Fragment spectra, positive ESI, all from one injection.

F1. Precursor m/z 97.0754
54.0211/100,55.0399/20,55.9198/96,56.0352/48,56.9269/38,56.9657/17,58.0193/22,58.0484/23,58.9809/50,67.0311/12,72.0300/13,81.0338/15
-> Best ion formula, uncertain: C5H9N2+. Much of the strong signal is not assigned to this ion. Eluted at 0.7 min.

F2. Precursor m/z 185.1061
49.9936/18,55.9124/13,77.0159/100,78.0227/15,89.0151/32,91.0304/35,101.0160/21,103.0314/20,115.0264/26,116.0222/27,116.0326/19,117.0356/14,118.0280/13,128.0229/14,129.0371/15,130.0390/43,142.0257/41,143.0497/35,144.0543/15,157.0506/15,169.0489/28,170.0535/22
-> No annotation. Eluted at 0.9 min.

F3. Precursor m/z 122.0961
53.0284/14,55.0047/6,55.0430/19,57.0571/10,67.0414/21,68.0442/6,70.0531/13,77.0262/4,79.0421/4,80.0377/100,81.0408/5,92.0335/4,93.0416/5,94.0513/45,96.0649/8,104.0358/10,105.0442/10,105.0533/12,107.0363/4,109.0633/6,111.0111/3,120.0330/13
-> Best ion formula, uncertain: C8H12N+. A better scan would help confirm this. Much of the strong signal is not assigned to this ion. Eluted at 1.6 min.

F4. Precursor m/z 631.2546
67.0097/16,139.0278/20,143.0151/11,183.0062/20,195.0085/66,196.0168/12,213.0187/23,215.9778/17,269.0473/57,281.0503/34 = C9H13O10+,282.0533/13,299.0576/78,300.0483/16,305.9821/13,355.0880/100 = C12H19O12+,385.0921/48 = C11H22NaO13+,441.1242/91,442.1215/23,471.1316/14,512.0512/14,527.1678/28 = C22H32NaO13+,631.2568/16 = C27H44NaO15+ (precursor)
-> Ion C27H44NaO15+, likely [M+Na]+ of C27H44O15; structure open. Class: Carboxylic acids and derivatives. A better scan would help confirm this. (p = 0.92). Eluted at 1.7 min.
Candidates for C27H44O15 [M+Na]+, with the chance of each: 0.15 CC(O)CC(=O)OC(C)CC(=O)OC(C)CC(=O)OC(C)CC(=O)OC(C)CC(=O)OC(C)CC(=O)OCC(O)CO (in silico); 0.04 CC(O)CC(=O)OC(C)CC(=O)OC(C)CC(=O)OCC(O)COC(=O)CC(C)OC(=O)CC(C)OC(=O)CC(C)O; 0.81 not listed

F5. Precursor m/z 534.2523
69.0331/23 = C4H5O+,87.0405/7,155.0676/100,173.0795/3,224.0642/12,236.0206/5 = C10H6NO6+,236.0671/4,241.1112/10,243.1059/12 = C8H19O8+,259.1107/19 = C19H15O+,299.7147/7,327.1354/10,339.2888/17 = C21H39O3+,345.1515/20 = C16H25O8+,431.2102/8 = C17H35O12+,459.2781/5,517.2243/56 = C24H37O12+,518.2197/4,518.9540/6,528.8476/14,529.3517/11,534.2518/79 = C24H40NO12+ (precursor)
-> Ion C24H40NO12+, likely [M+NH4]+ of C24H36O12; structure open. (p = 0.85). Eluted at 2.3 min.
Candidates for C24H36O12 [M+NH4]+, with the chance of each: 0.53 CC1CC(=O)OC(C)CC(=O)OC(C)CC(=O)OC(C)CC(=O)OC(C)CC(=O)OC(C)CC(=O)O1; 0.47 not listed

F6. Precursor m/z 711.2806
165.1620/6,256.0998/18,281.0925/82,299.2556/19 = C18H35O3+,367.1349/99,388.1273/41,453.1772/68,454.1698/17,533.0541/9,539.2022/27,540.2081/37,541.1956/12,625.2452/31,625.9477/6,626.2768/3,684.3965/10,696.3749/13,711.2825/100 = C32H48NaO16+ (precursor)
-> Best ion formula, uncertain: C32H48NaO16+. (p = 0.58). Eluted at 2.4 min.

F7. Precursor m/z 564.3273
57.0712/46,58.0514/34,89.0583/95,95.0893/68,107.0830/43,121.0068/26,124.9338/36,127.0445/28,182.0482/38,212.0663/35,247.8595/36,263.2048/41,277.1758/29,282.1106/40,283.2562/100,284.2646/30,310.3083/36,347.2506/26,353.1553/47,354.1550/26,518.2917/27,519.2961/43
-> Small ions: 89.0583 C4H9O2+, 57.0712 C4H9+. Commonly read as 89.0583 (polyethylene glycol unit), though other structures fit. Eluted at 2.7 min.

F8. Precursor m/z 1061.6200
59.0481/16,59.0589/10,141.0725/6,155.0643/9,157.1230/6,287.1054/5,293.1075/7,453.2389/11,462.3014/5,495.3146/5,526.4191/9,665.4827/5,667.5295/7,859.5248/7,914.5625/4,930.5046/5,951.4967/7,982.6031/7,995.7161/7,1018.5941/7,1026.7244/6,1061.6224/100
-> Small ions: 157.1230 C9H17O2+, 59.0589 C2H7N2+, 59.0481 C3H7O+. Eluted at 3.0 min.

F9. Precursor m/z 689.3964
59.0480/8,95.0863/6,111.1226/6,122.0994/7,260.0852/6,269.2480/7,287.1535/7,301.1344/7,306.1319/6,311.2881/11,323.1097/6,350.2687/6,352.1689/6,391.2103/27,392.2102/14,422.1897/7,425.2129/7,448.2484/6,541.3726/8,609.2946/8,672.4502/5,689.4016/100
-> Small ions: 95.0863 C7H11+, 59.0480 C3H7O+. Eluted at 3.0 min.

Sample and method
Species: Antarctic bacteria
Mass spectrometer: Agilent QTOF
Preparation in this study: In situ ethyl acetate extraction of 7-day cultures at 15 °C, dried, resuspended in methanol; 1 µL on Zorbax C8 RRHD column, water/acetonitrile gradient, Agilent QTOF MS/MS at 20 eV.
Sample metadata: treatment: sodium nitroprusside (SNP)
Project: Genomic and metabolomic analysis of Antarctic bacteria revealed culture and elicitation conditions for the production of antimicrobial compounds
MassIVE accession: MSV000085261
